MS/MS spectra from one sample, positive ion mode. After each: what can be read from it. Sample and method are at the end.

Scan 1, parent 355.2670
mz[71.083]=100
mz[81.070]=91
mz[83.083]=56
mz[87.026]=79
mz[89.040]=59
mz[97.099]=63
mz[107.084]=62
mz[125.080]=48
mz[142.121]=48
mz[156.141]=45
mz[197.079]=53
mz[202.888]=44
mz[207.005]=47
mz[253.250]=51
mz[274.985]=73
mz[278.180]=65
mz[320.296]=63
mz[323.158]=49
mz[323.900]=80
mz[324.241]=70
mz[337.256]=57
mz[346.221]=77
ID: Best ion formula, uncertain: C24H35O2+. The call may need more than this one scan. Some main peaks are unassigned, so the spectrum may be mixed. Eluted at 16.1 min.

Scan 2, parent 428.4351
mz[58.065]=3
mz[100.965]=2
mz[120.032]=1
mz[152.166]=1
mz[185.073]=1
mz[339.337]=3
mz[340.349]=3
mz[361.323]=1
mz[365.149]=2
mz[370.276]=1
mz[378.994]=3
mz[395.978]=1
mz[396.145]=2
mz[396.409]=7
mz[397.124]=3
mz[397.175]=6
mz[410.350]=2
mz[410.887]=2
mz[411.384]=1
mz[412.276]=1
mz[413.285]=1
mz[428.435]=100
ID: Precursor loses CH4O to 396.409. No confident formula. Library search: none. Eluted at 16.1 min.

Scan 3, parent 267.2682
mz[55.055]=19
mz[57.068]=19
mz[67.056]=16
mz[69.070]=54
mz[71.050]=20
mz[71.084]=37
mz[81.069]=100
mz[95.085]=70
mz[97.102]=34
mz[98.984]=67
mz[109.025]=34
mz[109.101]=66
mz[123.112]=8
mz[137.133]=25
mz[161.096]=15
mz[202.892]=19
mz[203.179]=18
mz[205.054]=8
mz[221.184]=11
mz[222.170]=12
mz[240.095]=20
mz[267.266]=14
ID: Best ion formula, uncertain: C18H35O+. A better scan would help confirm this. Confidence 0.87. Eluted at 15.9 min.
Annotated peaks: m/z 55.055 C4H7+; m/z 69.070 C5H9+; m/z 71.050 C4H7O+; m/z 81.069 C6H9+; m/z 95.085 C7H11+; m/z 97.102 C7H13+; m/z 109.101 C8H13+; m/z 137.133 C10H17+; m/z 267.266 C18H35O+ precursor

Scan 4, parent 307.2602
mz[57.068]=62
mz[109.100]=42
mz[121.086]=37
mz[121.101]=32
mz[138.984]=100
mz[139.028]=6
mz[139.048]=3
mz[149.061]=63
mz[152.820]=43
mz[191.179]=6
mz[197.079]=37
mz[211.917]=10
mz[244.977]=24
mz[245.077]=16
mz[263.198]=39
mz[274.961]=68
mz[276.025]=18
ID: No confident formula. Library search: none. Eluted at 15.9 min.

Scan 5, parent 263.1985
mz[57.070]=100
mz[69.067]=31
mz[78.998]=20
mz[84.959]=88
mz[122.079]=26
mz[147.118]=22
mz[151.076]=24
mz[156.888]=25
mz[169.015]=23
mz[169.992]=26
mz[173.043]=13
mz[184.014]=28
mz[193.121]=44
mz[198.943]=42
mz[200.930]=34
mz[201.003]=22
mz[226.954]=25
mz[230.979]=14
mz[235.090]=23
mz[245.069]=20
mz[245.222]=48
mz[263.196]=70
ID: No confident formula. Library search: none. Eluted at 16.1 min.

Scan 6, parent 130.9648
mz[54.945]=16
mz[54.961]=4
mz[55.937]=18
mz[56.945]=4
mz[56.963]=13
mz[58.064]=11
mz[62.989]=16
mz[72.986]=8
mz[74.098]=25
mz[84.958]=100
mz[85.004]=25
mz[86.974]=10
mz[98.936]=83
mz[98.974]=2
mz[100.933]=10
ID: Reads as inorganic or metal-containing ion. Confidence 0.80. Eluted at 15.8 min.

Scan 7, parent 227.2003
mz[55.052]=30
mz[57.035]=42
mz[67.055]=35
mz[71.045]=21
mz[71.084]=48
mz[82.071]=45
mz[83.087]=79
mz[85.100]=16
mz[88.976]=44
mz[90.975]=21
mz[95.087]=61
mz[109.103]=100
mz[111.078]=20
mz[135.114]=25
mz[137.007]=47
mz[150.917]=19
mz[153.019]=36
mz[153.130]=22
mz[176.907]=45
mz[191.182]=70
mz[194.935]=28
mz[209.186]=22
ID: Composition C14H27O2+; not identified further. Eluted at 15.9 min.

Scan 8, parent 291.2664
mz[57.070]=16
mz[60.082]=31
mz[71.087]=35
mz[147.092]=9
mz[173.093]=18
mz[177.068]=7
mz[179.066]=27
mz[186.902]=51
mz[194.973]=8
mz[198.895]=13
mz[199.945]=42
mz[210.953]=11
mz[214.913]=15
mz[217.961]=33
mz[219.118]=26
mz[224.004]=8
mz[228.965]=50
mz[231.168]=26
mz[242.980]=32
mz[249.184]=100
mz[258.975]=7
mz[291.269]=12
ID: Best ion formula, uncertain: C18H36NaO+. Another ion of the same compound would help confirm this. Some main peaks are unassigned, so the spectrum may be mixed. Eluted at 16.0 min.

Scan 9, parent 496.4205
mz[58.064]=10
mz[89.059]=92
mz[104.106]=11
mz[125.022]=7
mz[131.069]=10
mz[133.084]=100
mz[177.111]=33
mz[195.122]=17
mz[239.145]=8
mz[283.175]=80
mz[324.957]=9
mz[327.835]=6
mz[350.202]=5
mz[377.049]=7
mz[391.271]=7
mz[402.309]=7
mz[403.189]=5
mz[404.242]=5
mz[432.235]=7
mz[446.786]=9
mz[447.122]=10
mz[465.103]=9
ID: No confident formula. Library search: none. Eluted at 16.0 min.

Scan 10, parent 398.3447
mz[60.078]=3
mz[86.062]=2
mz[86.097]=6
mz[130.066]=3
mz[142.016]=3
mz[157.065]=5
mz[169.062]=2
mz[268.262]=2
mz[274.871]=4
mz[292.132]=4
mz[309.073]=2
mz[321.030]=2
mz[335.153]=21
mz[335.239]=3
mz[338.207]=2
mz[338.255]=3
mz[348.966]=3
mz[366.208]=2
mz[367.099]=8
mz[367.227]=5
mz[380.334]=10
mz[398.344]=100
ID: Precursor loses H2O to 380.334. No confident formula. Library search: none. Eluted at 15.9 min.

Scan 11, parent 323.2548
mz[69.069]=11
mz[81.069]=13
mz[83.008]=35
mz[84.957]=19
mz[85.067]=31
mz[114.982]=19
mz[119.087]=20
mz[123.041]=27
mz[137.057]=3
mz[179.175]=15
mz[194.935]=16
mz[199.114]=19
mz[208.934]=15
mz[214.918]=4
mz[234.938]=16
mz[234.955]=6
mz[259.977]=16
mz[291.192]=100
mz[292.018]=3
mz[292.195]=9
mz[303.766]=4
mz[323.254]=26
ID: No confident formula. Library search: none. Eluted at 15.9 min.

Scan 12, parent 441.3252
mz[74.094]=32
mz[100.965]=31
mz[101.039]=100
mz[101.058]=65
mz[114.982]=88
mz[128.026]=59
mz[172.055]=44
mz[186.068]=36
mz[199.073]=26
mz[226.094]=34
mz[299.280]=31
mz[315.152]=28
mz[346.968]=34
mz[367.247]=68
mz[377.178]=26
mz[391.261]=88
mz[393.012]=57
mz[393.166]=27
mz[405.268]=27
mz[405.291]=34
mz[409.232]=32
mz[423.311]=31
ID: Precursor loses H2O to 423.311. No confident formula. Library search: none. Eluted at 16.0 min.

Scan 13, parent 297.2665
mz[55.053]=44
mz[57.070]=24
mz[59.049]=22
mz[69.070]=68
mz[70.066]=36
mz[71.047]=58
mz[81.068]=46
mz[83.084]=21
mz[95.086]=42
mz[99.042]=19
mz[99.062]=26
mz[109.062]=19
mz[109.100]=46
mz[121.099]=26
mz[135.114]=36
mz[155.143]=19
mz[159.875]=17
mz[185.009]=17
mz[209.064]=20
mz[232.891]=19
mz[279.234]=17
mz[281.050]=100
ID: No confident formula. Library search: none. Eluted at 16.0 min.

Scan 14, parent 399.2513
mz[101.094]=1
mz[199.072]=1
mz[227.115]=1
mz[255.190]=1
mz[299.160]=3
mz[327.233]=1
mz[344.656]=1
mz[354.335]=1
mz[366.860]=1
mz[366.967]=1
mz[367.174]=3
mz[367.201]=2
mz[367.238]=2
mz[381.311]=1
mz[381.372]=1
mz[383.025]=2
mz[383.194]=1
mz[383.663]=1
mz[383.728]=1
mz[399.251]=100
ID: Composition C18H40O7P+; not identified further. Eluted at 16.1 min.

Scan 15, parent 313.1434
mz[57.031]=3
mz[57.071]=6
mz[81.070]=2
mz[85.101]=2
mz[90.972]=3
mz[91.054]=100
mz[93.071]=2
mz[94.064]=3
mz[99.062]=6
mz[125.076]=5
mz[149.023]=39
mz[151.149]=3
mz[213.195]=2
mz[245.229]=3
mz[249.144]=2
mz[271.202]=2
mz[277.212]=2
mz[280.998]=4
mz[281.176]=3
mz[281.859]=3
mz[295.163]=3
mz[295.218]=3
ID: Tentative formulas, best first: C19H21O4+ (score 0.60, explains 49%). If right, neutral C19H20O4, [M+H]+. Under C19H21O4+: peaks explained: 149.023 C8H5O3+, 91.054 C7H7+, 57.071 C4H9+. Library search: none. Eluted at 16.1 min.

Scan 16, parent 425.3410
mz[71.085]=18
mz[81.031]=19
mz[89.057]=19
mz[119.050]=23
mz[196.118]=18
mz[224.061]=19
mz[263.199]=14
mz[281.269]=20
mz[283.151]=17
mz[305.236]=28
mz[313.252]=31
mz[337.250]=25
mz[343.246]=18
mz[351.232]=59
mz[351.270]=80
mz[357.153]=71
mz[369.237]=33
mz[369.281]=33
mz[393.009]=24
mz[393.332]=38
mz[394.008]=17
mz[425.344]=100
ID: No confident formula. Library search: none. Eluted at 16.1 min.

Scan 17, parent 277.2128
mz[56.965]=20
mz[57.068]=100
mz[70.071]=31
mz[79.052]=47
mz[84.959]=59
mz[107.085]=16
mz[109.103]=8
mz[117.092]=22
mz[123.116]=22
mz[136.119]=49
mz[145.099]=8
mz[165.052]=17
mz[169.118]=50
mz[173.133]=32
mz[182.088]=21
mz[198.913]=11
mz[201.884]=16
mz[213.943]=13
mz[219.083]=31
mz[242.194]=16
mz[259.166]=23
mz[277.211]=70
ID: No confident formula. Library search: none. Eluted at 16.0 min.

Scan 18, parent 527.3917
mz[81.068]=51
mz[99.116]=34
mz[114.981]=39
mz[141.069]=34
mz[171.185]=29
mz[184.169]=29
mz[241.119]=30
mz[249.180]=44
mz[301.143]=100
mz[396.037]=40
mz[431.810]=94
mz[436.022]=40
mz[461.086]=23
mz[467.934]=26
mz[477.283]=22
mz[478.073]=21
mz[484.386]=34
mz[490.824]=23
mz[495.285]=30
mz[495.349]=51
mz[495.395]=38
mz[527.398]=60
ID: Precursor loses HNCO to 484.386. No confident formula. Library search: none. Eluted at 15.8 min.

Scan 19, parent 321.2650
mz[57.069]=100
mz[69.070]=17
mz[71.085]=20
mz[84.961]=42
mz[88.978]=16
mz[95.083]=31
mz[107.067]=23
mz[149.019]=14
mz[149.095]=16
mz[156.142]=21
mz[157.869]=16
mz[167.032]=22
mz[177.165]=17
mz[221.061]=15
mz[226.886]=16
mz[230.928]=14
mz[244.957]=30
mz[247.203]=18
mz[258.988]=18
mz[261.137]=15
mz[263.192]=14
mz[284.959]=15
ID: Composition C17H37O5+; not identified further. A better scan would help confirm this. Eluted at 15.9 min.

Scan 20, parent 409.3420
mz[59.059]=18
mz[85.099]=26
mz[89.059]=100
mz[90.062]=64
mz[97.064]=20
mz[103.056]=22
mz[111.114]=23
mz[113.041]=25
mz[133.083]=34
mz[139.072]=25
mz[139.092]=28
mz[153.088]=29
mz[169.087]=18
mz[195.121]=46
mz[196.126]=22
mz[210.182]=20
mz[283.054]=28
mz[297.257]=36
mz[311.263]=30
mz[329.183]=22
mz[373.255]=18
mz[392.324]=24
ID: No confident formula. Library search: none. Eluted at 16.0 min.

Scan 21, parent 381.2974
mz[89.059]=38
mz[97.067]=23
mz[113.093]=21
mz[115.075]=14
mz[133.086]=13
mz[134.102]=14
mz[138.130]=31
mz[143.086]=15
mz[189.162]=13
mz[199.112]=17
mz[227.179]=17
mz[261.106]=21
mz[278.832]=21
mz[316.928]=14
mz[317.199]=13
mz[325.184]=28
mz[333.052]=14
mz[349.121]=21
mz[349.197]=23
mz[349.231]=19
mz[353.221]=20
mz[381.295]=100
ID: No confident formula. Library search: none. Eluted at 16.0 min.

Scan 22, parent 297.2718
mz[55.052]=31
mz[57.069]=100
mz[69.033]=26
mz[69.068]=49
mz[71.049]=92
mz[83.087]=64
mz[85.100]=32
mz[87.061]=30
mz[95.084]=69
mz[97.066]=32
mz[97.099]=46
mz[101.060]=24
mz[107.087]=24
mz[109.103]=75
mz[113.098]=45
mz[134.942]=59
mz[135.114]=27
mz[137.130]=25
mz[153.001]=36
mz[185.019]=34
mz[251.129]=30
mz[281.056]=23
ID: No confident formula. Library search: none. Eluted at 16.1 min.

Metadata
Acquired on: 6545 Q-TOF LC/MS
This injection: run type: blank
Data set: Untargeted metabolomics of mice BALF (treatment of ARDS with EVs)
